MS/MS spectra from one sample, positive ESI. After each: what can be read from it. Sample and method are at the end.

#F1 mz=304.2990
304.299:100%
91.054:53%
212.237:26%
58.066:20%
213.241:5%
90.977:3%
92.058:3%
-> Likely Benzododecinium, CCCCCCCCCCCC[N+](C)(C)Cc1ccccc1 or a close isomer (C21H38N, [M]+). Estimated probability 0.81. RT = 5.2 min.
Chance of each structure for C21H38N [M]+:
Benzododecinium, CCCCCCCCCCCC[N+](C)(C)Cc1ccccc1 (81%)
none of these (19%)
Peaks:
58.066 = C3H8N+
91.054 = C7H7+
212.237 = C14H30N+ (C7H8 lost)
304.299 = C21H38N+ (precursor)

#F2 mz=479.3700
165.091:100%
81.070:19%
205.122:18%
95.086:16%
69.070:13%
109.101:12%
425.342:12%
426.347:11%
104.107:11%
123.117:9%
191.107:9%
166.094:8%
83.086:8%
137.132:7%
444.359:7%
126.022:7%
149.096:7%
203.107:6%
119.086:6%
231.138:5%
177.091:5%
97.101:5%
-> Tentatively Cc1c(C)c2c(c(C)c1O)CCC(C)(CCCC(C)CCCC(C)(O)CCC(O)C(C)(C)O)O2 or a related isomer (C29H50O5, [M+H]+). Estimated probability 0.51. RT = 5.3 min.
Chance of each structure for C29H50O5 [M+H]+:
Cc1c(C)c2c(c(C)c1O)CCC(C)(CCCC(C)CCCC(C)(O)CCC(O)C(C)(C)O)O2 (12%)
CCC(O)C(O)CCC(C)(O)CCCC(C)CCCC1(C)CCc2c(C)c(O)c(C)c(C)c2O1 (6%)
Cc1c(C)c2c(c(C)c1O)CCC(C)(CCCC(CO)CCCC(CO)CCCC(C)CO)O2 (4%)
none of these (78%)
Peaks:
69.070 = C5H9+
81.070 = C6H9+
83.086 = C6H11+
95.086 = C7H11+
97.101 = C7H13+
109.101 = C8H13+
119.086 = C9H11+
123.117 = C9H15+
137.132 = C10H17+
149.096 = C10H13O+
165.091 = C10H13O2+
177.091 = C11H13O2+
191.107 = C12H15O2+
203.107 = C13H15O2+
205.122 = C13H17O2+
231.138 = C15H19O2+
425.342 = C29H45O2+ (3 H2O lost)
426.347 = C29H46O2+•

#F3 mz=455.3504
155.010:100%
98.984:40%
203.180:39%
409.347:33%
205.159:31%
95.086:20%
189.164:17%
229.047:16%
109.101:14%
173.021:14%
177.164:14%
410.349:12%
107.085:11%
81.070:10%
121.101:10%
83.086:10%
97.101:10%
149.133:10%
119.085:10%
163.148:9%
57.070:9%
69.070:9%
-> Ion formula C30H47O3+; adduct and structure open. Likely class: Prenol lipids. Estimated probability 0.92. RT = 5.3 min.
Peaks:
57.070 = C4H9+
69.070 = C5H9+
81.070 = C6H9+
83.086 = C6H11+
95.086 = C7H11+
97.101 = C7H13+
107.085 = C8H11+
109.101 = C8H13+
119.085 = C9H11+
121.101 = C9H13+
149.133 = C11H17+
163.148 = C12H19+
177.164 = C13H21+
189.164 = C14H21+
203.180 = C15H23+
205.159 = C14H21O+
409.347 = C29H45O+ (CH2O2 lost)

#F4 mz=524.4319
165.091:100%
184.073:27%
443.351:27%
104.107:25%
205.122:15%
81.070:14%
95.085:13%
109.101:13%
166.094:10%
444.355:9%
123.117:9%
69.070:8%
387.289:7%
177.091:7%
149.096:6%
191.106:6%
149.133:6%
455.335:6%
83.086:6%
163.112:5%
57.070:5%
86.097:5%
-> Best ion formula, uncertain: C31H58NO5+. Estimated probability 0.58. RT = 5.5 min.
Peaks:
57.070 = C4H9+
69.070 = C5H9+
81.070 = C6H9+
83.086 = C6H11+
95.085 = C7H11+
109.101 = C8H13+
123.117 = C9H15+
149.096 = C10H13O+
149.133 = C11H17+
163.112 = C11H15O+
165.091 = C10H13O2+
177.091 = C11H13O2+
184.073 = C9H12O4+•
191.106 = C12H15O2+
205.122 = C13H17O2+
443.351 = C29H47O3+ (C2H11NO2 lost)

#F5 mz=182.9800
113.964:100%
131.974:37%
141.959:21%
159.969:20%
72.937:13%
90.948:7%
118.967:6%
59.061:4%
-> Reads as inorganic or metal-containing ion. Estimated probability 0.80. RT = 5.5 min

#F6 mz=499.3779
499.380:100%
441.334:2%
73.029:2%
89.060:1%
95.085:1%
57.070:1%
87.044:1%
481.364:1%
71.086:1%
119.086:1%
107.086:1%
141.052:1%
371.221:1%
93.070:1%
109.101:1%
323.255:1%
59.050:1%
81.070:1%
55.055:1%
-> Best ion formula, uncertain: C32H51O4+. Estimated probability 0.71. RT = 5.5 min.
Peaks:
55.055 = C4H7+
57.070 = C4H9+
59.050 = C3H7O+
71.086 = C5H11+
73.029 = C3H5O2+
81.070 = C6H9+
87.044 = C4H7O2+
93.070 = C7H9+
95.085 = C7H11+
107.086 = C8H11+
109.101 = C8H13+
119.086 = C9H11+
371.221 = C23H31O4+
441.334 = C29H45O3+ (C3H6O lost)
499.380 = C32H51O4+ (precursor)

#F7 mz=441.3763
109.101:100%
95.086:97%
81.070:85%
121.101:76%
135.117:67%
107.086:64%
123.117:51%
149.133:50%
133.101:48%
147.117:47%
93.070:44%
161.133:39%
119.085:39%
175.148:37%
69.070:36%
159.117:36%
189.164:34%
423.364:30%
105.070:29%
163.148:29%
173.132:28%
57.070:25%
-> Losses from the precursor: H2O to 423.364. Fragments with one fitting formula: 173.132 C13H17+, 163.148 C12H19+, 161.133 C12H17+, 159.117 C12H15+, 149.133 C11H17+, 147.117 C11H15+, 135.117 C10H15+, 133.101 C10H13+, 123.117 C9H15+, 121.101 C9H13+, 119.085 C9H11+, 109.101 C8H13+, 107.086 C8H11+, 105.070 C8H9+, 95.086 C7H11+, 93.070 C7H9+, 81.070 C6H9+, 69.070 C5H9+, 57.070 C4H9+. Candidate ion formulas, none certain: C27H53O2S+, score 0.39. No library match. RT = 5.5 min

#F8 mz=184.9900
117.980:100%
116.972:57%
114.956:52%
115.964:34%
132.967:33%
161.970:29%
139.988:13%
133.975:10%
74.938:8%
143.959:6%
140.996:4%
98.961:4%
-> Reads as inorganic or metal-containing ion. Estimated probability 0.80. RT = 5.7 min

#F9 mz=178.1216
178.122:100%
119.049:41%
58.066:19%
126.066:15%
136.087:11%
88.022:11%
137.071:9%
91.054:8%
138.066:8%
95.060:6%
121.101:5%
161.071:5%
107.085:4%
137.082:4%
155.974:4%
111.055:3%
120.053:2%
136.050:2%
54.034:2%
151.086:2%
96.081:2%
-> Best ion formula, uncertain: C11H16NO+. Estimated probability 0.66. RT = 5.7 min.
Chance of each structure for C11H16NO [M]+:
(2-formylphenyl)methyl-trimethylazanium, C[N+](C)(C)Cc1ccccc1C=O (8%)
(3-formylphenyl)methyl-trimethylazanium, C[N+](C)(C)Cc1cccc(C=O)c1 (6%)
(4-formylphenyl)methyl-trimethylazanium, C[N+](C)(C)Cc1ccc(C=O)cc1 (3%)
none of these (83%)
Peaks:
54.034 = C3H4N+
58.066 = C3H8N+
91.054 = C7H7+ (C4H9NO lost)
96.081 = C6H10N+ (C5H6O lost)
107.085 = C8H11+ (C3H5NO lost)
119.049 = C8H7O+ (C3H9N lost)
121.101 = C9H13+ (C2H3NO lost)
178.122 = C11H16NO+ (precursor)

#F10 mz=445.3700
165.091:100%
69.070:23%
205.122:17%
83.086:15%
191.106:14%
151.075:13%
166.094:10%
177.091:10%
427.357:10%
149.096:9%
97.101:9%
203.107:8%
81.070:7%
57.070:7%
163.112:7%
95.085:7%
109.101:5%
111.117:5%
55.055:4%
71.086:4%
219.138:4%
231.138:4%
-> Ion C29H49O3+, likely [M+H]+ of C29H48O3; structure open. Estimated probability 0.71. RT = 5.7 min.
Chance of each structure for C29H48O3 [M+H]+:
Cc1c(C)c2c(c(C)c1O)CC(=O)C(C)(CCCC(C)CCCC(C)CCCC(C)C)O2 (9%)
Cc1c(C)c2c(c(C)c1O)CCC(C)(CCCC(C)CCCC(C)CCCC1(C)CO1)O2 (in silico) (7%)
Cc1c(C)c2c(c(C)c1O)CCC(C)(CCCC(C)CCCC(C)CCC1OC1(C)C)O2 (in silico) (3%)
none of these (81%)
Peaks:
55.055 = C4H7+
57.070 = C4H9+
69.070 = C5H9+
71.086 = C5H11+
81.070 = C6H9+
83.086 = C6H11+
95.085 = C7H11+
97.101 = C7H13+
109.101 = C8H13+
111.117 = C8H15+
149.096 = C10H13O+
151.075 = C9H11O2+
163.112 = C11H15O+
165.091 = C10H13O2+
177.091 = C11H13O2+
191.106 = C12H15O2+
203.107 = C13H15O2+
205.122 = C13H17O2+
219.138 = C14H19O2+
231.138 = C15H19O2+
427.357 = C29H47O2+ (H2O lost)

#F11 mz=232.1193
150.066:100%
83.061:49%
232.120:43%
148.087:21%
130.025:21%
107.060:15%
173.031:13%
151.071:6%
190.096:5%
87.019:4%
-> Ion C11H14N5O+, likely [M+H]+ of C11H13N5O; structure open. Estimated probability 0.84. RT = 5.8 min.
Peaks:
83.061 = C4H7N2+
107.060 = C6H7N2+
148.087 = C8H10N3+ (C3H4N2O lost)
150.066 = C7H8N3O+ (C4H6N2 lost)
232.120 = C11H14N5O+ (precursor)

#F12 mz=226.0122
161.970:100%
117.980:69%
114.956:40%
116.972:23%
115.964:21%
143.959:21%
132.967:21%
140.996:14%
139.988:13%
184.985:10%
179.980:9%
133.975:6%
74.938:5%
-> Reads as inorganic or metal-containing ion. Estimated probability 0.80. RT = 5.9 min

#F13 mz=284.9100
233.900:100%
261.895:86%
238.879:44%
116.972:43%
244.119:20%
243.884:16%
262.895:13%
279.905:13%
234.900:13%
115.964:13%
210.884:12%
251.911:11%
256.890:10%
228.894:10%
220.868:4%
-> Reads as inorganic or metal-containing ion. Estimated probability 0.80. RT = 5.9 min

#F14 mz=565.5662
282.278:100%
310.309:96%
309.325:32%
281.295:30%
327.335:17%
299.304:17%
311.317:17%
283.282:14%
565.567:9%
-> Likely N-[2-(hexadecanoylamino)ethyl]octadecanamide, CCCCCCCCCCCCCCCCCC(=O)NCCNC(=O)CCCCCCCCCCCCCCC or a close isomer (C36H72N2O2, [M+H]+). Likely class: Fatty Acyls. Estimated probability 0.73. RT = 5.9 min.
Chance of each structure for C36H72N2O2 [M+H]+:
N-[2-(hexadecanoylamino)ethyl]octadecanamide, CCCCCCCCCCCCCCCCCC(=O)NCCNC(=O)CCCCCCCCCCCCCCC (73%)
none of these (27%)
Peaks:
281.295 = C18H37N2+
282.278 = C18H36NO+
309.325 = C20H41N2+
310.309 = C20H40NO+
327.335 = C20H43N2O+
565.567 = C36H73N2O2+ (precursor)

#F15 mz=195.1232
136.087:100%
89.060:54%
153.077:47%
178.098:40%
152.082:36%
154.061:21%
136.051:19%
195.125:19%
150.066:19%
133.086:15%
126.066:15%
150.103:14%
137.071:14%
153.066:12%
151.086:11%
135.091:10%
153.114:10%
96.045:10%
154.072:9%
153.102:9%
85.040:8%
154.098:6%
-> Best ion formula, uncertain: C9H15N4O+. Another ion of the same compound would help confirm this. Estimated probability 0.79. RT = 6.0 min.
Peaks:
85.040 = C3H5N2O+
96.045 = C5H6NO+ (C4H9N3 lost)
126.066 = C5H8N3O+ (C4H7N lost)
135.091 = C8H11N2+ (CH4N2O lost)
136.051 = C6H6N3O+ (C3H9N lost)
136.087 = C7H10N3+ (C2H5NO lost)
137.071 = C7H9N2O+ (C2H6N2 lost)
150.066 = C7H8N3O+ (C2H7N lost)
150.103 = C8H12N3+ (CH3NO lost)
151.086 = C8H11N2O+ (CH4N2 lost)
152.082 = C7H10N3O+ (C2H5N lost)
153.077 = C6H9N4O+ (C3H6 lost)
153.102 = C8H13N2O+ (CH2N2 lost)
153.114 = C7H13N4+ (C2H2O lost)
154.098 = C7H12N3O+ (C2H3N lost)
178.098 = C9H12N3O+ (NH3 lost)
195.125 = C9H15N4O+ (precursor)

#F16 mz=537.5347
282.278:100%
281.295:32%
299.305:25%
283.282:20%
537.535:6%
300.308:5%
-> Tentatively N-[2-(hexadecanoylamino)ethyl]hexadecanamide, CCCCCCCCCCCCCCCC(=O)NCCNC(=O)CCCCCCCCCCCCCCC or a related isomer (C34H68N2O2, [M+H]+). Likely class: Fatty Acyls. Estimated probability 0.68. RT = 6.0 min.
Chance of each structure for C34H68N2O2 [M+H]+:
N-[2-(hexadecanoylamino)ethyl]hexadecanamide, CCCCCCCCCCCCCCCC(=O)NCCNC(=O)CCCCCCCCCCCCCCC (68%)
none of these (32%)
Peaks:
281.295 = C18H37N2+
282.278 = C18H36NO+
299.305 = C18H39N2O+
537.535 = C34H69N2O2+ (precursor)

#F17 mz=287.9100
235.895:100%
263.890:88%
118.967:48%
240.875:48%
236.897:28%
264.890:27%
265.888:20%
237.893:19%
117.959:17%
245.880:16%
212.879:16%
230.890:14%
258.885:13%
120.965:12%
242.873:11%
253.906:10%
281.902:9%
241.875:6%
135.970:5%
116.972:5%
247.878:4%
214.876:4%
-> Reads as inorganic or metal-containing ion. Estimated probability 0.80. RT = 6.0 min

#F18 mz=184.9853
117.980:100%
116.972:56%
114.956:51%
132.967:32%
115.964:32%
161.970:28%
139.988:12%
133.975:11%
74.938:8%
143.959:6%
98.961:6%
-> Reads as inorganic or metal-containing ion. Estimated probability 0.80. RT = 6.0 min

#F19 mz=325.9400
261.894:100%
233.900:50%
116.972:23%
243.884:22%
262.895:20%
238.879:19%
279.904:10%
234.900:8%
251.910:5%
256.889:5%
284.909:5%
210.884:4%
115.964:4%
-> Reads as inorganic or metal-containing ion. Estimated probability 0.80. RT = 6.0 min

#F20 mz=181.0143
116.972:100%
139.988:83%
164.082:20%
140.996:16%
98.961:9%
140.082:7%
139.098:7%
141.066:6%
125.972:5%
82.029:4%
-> Likely nickel adduct ion: NiC6H9N3+. Estimated probability 0.54. RT = 6.0 min

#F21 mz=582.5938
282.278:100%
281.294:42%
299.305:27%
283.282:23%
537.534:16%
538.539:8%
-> Likely N-[2-(hexadecanoylamino)ethyl]octadecanamide, CCCCCCCCCCCCCCCCCC(=O)NCCNC(=O)CCCCCCCCCCCCCCC or a close isomer (C36H72N2O2, [M+NH4]+). Estimated probability 0.71. RT = 6.1 min.
Chance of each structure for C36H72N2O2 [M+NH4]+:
N-[2-(hexadecanoylamino)ethyl]octadecanamide, CCCCCCCCCCCCCCCCCC(=O)NCCNC(=O)CCCCCCCCCCCCCCC (71%)
none of these (29%)
Peaks:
281.294 = C18H37N2+
282.278 = C18H36NO+
299.305 = C18H39N2O+
537.534 = C34H69N2O2+ (C2H7N lost)

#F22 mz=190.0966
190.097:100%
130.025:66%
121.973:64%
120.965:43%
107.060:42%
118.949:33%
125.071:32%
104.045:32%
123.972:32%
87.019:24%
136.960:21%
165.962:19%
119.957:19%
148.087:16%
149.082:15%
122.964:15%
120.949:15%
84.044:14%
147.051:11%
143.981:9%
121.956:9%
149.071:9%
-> Best ion formula, uncertain: C10H12N3O+. This spectrum alone may not be enough to confirm it. Much of the strong signal is not assigned to this ion. RT = 6.1 min

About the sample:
Organism: Mus musculus
Instrument: Q Exactive
Preparation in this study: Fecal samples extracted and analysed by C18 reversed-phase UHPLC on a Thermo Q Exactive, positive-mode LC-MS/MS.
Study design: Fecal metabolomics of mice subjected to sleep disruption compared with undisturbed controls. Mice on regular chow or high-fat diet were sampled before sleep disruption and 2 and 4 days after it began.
Sample metadata: time: before sleep disruption; medium: high-fat diet; strain: C57BL/6N; treatment: control (no sleep disruption); material: feces; latitude and longitude as deposited: 42.06 N, 87.67 W; method: C18 RP UHPLC, Q Exactive, positive mode
Project: ONR MouseStudy
